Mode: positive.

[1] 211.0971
95.090 , 65
105.004 , 88
105.035 , 534 C7H5O+ benzoyl
106.031 , 91
149.022 , 56 C8H5O3+ (C3H10O lost)
149.060 , 1000 C9H9O2+ (C2H6O2 lost)
150.046 , 173
150.068 , 65
162.129 , 52
Call: Likely 2-(2-Hydroxyethoxy)ethyl benzoate, O=C(OCCOCCO)c1ccccc1 (C11H14O4, [M+H]+). Likely class: Benzene and substituted derivatives. Retention 5.6 min.
Chance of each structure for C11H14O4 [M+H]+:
2-(2-Hydroxyethoxy)ethyl benzoate, O=C(OCCOCCO)c1ccccc1 (73%)
not listed (27%)

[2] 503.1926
99.045 , 98 C5H7O2+
105.033 , 197 C7H5O+
149.016 , 101
149.060 , 1000 C9H9O2+
149.124 , 77
150.062 , 178
189.107 , 74
193.085 , 211 C11H13O3+
194.091 , 85
200.126 , 72
233.084 , 80 C13H13O4+
261.116 , 127
262.119 , 87
281.167 , 84
293.105 , 279 C15H17O6+
337.101 , 97
337.135 , 187
501.298 , 159
Call: Ion C26H31O10+, likely [M+H]+ of C26H30O10; structure open. This scan alone may not settle the call. Retention 5.6 min.
Chance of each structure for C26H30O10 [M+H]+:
O=C(CCC(=O)OCCOCCOC(=O)c1ccccc1)OCCOCCOC(=O)c1ccccc1 (in silico) (20%)
not listed (80%)

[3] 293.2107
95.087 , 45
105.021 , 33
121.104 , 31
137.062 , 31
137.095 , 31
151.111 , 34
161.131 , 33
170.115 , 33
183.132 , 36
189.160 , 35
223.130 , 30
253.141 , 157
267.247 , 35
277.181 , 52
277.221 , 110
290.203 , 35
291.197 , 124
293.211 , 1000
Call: Best ion formula, uncertain: C18H29O3+. This scan alone may not settle the call. Retention 5.7 min.

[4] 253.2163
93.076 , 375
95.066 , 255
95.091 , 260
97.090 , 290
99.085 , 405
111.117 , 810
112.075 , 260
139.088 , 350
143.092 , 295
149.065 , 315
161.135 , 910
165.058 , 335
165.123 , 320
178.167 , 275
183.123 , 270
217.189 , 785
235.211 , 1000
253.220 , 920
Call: Small ions: 111.117 C8H15+. Retention 5.6 min.

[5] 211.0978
97.105 , 71
105.010 , 32
105.036 , 222
106.035 , 56
129.064 , 68
149.061 , 1000 C9H9O2+ (C2H6O2 lost)
150.065 , 222
175.150 , 39
194.159 , 48
Call: Likely 2-(2-Hydroxyethoxy)ethyl benzoate, O=C(OCCOCCO)c1ccccc1 (C11H14O4, [M+H]+). Likely class: Benzene and substituted derivatives. This scan alone may not settle the call. Retention 5.6 min.
Chance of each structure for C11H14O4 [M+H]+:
2-(2-Hydroxyethoxy)ethyl benzoate, O=C(OCCOCCO)c1ccccc1 (75%)
not listed (25%)

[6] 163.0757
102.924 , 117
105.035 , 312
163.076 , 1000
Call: The ion is C10H11O2+. This scan alone may not settle the call. Retention 5.6 min.

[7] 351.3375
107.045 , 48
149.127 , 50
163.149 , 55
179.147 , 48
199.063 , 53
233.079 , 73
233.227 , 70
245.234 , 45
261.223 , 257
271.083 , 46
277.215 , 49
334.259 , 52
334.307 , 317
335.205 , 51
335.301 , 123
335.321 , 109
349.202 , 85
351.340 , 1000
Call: The ion is C22H43N2O+. This scan alone may not settle the call. Retention 5.6 min.

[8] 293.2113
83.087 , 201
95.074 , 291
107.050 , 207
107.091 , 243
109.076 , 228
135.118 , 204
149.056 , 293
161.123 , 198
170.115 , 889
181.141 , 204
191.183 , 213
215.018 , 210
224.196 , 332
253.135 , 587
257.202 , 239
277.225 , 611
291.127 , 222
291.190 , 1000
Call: Small ions: 135.118 C10H15+, 83.087 C6H11+. Retention 5.7 min.

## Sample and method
Organism or sample type: Homo sapiens
Mass spectrometer: maXis
This injection: treatment: decomposition of donor body outdoors; clinical group: deceased; material: skin swab; method: reverse phase C18, positive ESI, maXis II; extract: 80% methanol
Data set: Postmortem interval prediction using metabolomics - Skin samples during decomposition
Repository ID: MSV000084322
